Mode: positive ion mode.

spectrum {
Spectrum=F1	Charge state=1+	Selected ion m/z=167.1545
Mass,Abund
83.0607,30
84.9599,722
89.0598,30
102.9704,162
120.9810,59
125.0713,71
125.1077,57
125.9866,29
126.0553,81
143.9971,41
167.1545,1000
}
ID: Ion formula probably C10H19N2+. The call may need more than this one scan. Eluted at 0.1 min.

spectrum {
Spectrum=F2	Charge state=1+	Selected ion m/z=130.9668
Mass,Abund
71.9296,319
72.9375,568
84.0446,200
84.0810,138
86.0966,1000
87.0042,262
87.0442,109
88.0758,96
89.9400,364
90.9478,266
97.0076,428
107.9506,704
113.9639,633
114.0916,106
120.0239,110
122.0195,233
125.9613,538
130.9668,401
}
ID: Probably not a sample metabolite as such: iron adduct ion, FeC2H5NO2+. Eluted at 0.1 min.

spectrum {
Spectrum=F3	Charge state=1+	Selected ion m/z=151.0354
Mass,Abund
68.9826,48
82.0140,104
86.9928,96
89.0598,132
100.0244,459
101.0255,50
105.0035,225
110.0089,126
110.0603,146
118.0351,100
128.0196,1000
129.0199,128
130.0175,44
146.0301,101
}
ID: Probably not a sample metabolite as such: magnesium adduct ion, MgC5H7N2O2+. Eluted at 0.1 min.

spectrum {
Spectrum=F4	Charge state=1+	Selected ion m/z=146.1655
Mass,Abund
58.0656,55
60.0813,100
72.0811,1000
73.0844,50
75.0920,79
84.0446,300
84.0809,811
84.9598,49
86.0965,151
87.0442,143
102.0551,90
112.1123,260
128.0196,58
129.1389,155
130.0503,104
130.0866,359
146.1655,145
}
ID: spermidine, NCCCCNCCCN; C7H19N3, [M+H]+. No standard was run. Some main peaks are unassigned, so the spectrum may be mixed. Eluted at 0.2 min.

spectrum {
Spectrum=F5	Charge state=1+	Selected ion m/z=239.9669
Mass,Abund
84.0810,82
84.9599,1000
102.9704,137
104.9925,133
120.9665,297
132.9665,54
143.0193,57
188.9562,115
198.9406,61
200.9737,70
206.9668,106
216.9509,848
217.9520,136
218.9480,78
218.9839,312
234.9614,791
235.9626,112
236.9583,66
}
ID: Likely inorganic or metal-containing ion. Eluted at 0.2 min.

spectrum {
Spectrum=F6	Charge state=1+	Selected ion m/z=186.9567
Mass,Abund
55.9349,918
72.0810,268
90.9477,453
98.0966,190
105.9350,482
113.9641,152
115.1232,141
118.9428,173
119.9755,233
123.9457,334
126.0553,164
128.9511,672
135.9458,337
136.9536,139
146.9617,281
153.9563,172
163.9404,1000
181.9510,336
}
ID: Likely inorganic or metal-containing ion. Eluted at 0.1 min.

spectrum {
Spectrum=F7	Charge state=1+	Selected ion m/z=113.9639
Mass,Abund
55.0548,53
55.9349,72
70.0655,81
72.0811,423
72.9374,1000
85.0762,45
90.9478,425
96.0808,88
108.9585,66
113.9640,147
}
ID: Probably not a sample metabolite as such: iron adduct ion, FeC2H4NO+. A better scan would help confirm this. Eluted at 0.1 min.

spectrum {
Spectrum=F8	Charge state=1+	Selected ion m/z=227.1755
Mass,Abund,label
55.0548,42,C4H7+ (C8H16N2O2 lost)
80.9480,45,
83.0858,59,C6H11+ (C6H12N2O2 lost)
90.9767,328,
100.1122,1000,C6H14N+ (C6H9NO2 lost)
101.1156,73,
128.9510,105,
135.9461,43,
139.0871,46,C7H11N2O+ (C5H12O lost)
163.0757,43,
163.9403,120,
171.8671,41,
181.9510,53,
186.9569,54,
203.9390,42,
208.9447,50,
209.1652,281,C12H21N2O+ (H2O lost)
227.1756,496,precursor
}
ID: Ion formula probably C12H23N2O2+. Eluted at 0.1 min.
Candidates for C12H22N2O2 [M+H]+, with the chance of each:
  1,8-diazacyclotetradecane-2,7-dione, O=C1CCCCC(=O)NCCCCCCN1 (24%)
  other (76%)

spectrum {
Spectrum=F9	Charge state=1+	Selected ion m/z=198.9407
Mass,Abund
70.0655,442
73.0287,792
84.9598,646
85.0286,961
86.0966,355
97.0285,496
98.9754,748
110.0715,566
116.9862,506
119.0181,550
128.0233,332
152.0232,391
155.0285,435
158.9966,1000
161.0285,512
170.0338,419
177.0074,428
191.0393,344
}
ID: Not annotated. Eluted at 0.2 min.

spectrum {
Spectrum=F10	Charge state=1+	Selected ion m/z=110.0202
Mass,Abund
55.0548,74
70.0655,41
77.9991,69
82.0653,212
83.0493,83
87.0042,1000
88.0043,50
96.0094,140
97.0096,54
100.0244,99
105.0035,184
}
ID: Probably not a sample metabolite as such: magnesium adduct ion, MgC2H4N3O+. Eluted at 0.1 min.

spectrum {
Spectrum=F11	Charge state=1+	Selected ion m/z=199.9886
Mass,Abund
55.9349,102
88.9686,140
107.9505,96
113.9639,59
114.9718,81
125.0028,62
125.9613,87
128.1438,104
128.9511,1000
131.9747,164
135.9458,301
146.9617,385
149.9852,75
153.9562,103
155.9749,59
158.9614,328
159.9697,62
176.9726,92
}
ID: Likely inorganic or metal-containing ion. Eluted at 0.1 min.

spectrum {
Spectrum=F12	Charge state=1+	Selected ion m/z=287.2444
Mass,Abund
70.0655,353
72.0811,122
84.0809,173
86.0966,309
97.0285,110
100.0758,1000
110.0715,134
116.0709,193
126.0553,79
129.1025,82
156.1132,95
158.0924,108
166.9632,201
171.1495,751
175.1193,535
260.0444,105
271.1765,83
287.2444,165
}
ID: Candidate ion formulas, none certain: C14H31N4O2+ 0.84. Top candidate: [M+H]+ of C14H30N4O2. If C14H31N4O2+: fragments: 175.1193 C6H15N4O2+, 171.1495 C9H19N2O+, 158.0924 C6H12N3O2+, 156.1132 C7H14N3O+, 129.1025 C6H13N2O+, 126.0553 C6H8NO2+, 116.0709 C5H10NO2+, 110.0715 C5H8N3+, 100.0758 C5H10NO+, 97.0285 C5H5O2+, 86.0966 C5H12N+, 84.0809 C5H10N+, 72.0811 C4H10N+, 70.0655 C4H8N+. Eluted at 0.2 min.

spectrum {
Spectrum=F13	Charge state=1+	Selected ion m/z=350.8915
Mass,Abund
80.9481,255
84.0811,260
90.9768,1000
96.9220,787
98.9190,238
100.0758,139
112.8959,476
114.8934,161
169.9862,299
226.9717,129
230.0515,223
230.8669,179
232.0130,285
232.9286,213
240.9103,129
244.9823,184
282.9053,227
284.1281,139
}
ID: Likely inorganic or metal-containing ion. Eluted at 0.2 min.

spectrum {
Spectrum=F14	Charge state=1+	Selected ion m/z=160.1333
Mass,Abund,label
55.0548,86,C4H7+ (C4H11NO2 lost)
60.0813,281,C3H10N+ (C5H8O2 lost)
72.0811,66,C4H10N+ (C4H8O2 lost)
74.0604,23,C3H8NO+ (C5H10O lost)
75.0266,24,
83.0493,36,C5H7O+ (C3H11NO lost)
84.9599,63,
88.0394,91,C3H6NO2+ (C5H12 lost)
101.0599,394,C5H9O2+ (C3H9N lost)
102.0551,32,C4H8NO2+ (C4H10 lost)
113.9640,148,
114.0916,50,C6H12NO+ (C2H6O lost)
116.0531,149,
116.0708,28,C5H10NO2+ (C3H8 lost)
120.0117,52,
120.0658,30,
131.9746,49,
160.1334,1000,precursor
}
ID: Ion formula C8H18NO2+; adduct and structure open. A better scan would help confirm this. Eluted at 0.3 min.

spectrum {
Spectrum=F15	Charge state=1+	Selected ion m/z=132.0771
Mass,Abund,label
58.0656,160,C3H8N+ (CH2N2O2 lost)
59.0735,151,
61.0111,74,
70.0655,125,
72.0811,121,
74.0240,81,C2H4NO2+ (C2H6N2 lost)
85.0843,61,
86.0602,45,
86.0966,405,
87.0264,130,
88.0394,51,C3H6NO2+ (CH4N2 lost)
90.0550,1000,C3H8NO2+ (CH2N2 lost)
114.0916,237,
116.0708,75,
132.0772,668,precursor
}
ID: C4H10N3O2+; most likely C4H9N3O2 as [M+H]+. No structure assigned. A better scan would help confirm this. Eluted at 0.3 min.
Candidates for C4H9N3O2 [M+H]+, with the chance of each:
  Creatine, CN(CC(=O)O)C(=N)N (16%)
  2-carbamimidamidopropanoic acid, CC(NC(=N)N)C(=O)O (8%)
  other (76%)

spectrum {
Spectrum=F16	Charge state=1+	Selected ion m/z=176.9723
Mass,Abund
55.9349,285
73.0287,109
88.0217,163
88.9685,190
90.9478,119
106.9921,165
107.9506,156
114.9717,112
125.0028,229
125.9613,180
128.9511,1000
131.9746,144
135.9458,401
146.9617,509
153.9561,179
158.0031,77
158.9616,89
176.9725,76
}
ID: Likely inorganic or metal-containing ion. Eluted at 0.1 min.

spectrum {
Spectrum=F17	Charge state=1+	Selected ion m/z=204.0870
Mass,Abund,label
60.0448,97,C2H6NO+ (C6H8O4 lost)
72.0811,66,C4H10N+ (C4H4O5 lost)
84.0445,444,C4H6NO+ (C4H8O4 lost)
96.0444,78,C5H6NO+ (C3H8O4 lost)
98.0601,101,C5H8NO+ (C3H6O4 lost)
114.0552,247,C5H8NO2+ (C3H6O3 lost)
116.0708,76,C5H10NO2+ (C3H4O3 lost)
126.0553,274,C6H8NO2+ (C2H6O3 lost)
130.0502,346,C5H8NO3+ (C3H6O2 lost)
138.0553,564,C7H8NO2+ (CH6O3 lost)
140.0710,148,C7H10NO2+ (CH2O2 + H2O lost)
142.0502,307,C6H8NO3+ (C2H6O2 lost)
144.0658,261,C6H10NO3+ (C2H4O2 lost)
168.0657,134,C8H10NO3+ (2 H2O lost)
186.0765,1000,C8H12NO4+ (H2O lost)
186.1129,85,
187.0798,91,
204.0871,153,precursor
}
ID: C8H14NO5+; most likely C8H13NO5 as [M+H]+. No structure assigned. Eluted at 0.3 min.

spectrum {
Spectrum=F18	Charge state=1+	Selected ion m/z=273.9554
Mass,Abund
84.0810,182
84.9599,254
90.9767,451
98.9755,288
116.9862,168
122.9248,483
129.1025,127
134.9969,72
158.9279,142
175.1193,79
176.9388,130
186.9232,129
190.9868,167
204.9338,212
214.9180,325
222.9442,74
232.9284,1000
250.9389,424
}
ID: Likely inorganic or metal-containing ion. Eluted at 0.2 min.

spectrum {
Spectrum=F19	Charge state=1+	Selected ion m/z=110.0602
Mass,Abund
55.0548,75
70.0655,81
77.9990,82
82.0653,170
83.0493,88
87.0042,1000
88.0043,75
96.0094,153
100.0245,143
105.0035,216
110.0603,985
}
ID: Ion formula probably C6H8NO+. A better scan would help confirm this. Some main peaks are unassigned, so the spectrum may be mixed. Eluted at 0.1 min.

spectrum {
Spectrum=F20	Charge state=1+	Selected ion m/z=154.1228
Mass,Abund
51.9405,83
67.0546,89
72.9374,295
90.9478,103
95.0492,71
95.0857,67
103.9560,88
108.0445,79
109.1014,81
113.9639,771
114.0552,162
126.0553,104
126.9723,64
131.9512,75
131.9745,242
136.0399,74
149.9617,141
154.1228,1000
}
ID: Ion formula probably C9H16NO+. A better scan would help confirm this. Some main peaks are unassigned, so the spectrum may be mixed. Eluted at 0.1 min.

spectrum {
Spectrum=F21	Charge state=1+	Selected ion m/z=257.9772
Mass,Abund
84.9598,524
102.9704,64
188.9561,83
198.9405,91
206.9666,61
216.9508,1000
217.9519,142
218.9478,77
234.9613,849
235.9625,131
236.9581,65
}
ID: Likely inorganic or metal-containing ion. Eluted at 0.2 min.

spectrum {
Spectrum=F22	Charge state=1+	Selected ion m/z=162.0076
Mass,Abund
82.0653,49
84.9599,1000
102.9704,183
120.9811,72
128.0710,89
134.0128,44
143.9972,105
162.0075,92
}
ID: Likely inorganic or metal-containing ion. Eluted at 0.2 min.

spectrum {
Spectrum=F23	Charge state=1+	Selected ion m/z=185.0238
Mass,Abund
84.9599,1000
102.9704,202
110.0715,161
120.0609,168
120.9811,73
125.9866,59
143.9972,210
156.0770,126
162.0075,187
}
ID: Probably not a sample metabolite as such: calcium adduct ion, CaC5H9N2O3+. Eluted at 0.2 min.

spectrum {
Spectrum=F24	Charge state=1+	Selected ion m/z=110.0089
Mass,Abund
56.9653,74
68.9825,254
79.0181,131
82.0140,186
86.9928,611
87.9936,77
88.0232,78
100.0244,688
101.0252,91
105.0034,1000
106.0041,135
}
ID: Probably not a sample metabolite as such: magnesium adduct ion, MgC3H4NO2+. Eluted at 0.2 min.

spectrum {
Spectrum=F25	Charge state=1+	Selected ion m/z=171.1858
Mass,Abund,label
72.0811,105,C4H10N+ (C6H13N lost)
86.0966,64,C5H12N+ (C5H11N lost)
89.0711,45,
89.9399,53,
100.1122,1000,C6H14N+ (C4H9N lost)
101.1156,73,
107.9506,84,
125.9613,63,
128.1437,61,C8H18N+ (C2H5N lost)
130.9668,245,
142.1469,149,
148.9773,323,
149.9407,52,
171.1858,96,precursor
}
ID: C10H23N2+; most likely C10H22N2 as [M+H]+. No structure assigned. Eluted at 0.1 min.
Candidates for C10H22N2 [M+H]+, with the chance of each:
  N,N,N',N'-tetraethylethene-1,2-diamine, CCN(C=CN(CC)CC)CC (17%)
  other (83%)

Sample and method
Sample origin: Homo sapiens
Instrument: Q Exactive
Preparation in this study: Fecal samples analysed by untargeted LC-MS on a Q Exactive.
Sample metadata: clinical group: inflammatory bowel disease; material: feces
Dataset: IBD Stool Samples Metabolomics
Tags: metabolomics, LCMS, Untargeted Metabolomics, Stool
